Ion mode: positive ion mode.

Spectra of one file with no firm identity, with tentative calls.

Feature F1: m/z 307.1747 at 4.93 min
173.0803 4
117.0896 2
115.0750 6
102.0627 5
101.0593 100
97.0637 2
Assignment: Tentative composition C14H27O7+.
Annotated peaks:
  173.0803 C8H13O4+
  115.0750 C6H11O2+
  101.0593 C5H9O2+

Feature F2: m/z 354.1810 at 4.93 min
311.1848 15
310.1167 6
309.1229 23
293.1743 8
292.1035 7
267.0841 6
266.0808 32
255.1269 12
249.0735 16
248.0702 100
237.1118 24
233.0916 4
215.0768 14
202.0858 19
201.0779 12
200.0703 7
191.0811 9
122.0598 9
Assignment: C20H24N3O3+; most likely C20H23N3O3 as [M+H]+. No structure assigned. Some main peaks are unassigned, so the spectrum may be mixed.

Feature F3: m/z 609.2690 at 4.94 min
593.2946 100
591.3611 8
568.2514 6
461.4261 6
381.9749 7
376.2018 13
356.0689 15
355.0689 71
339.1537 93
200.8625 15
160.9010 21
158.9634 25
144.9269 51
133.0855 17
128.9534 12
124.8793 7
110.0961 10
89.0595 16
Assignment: Fragments with one fitting formula: 133.0855 C6H13O3+, 110.0961 C7H12N+, 89.0595 C4H9O2+. Often a marker: 133.0855 (polyethylene glycol unit), 89.0595 (polyethylene glycol unit); isomers are possible. No formula scored well. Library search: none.
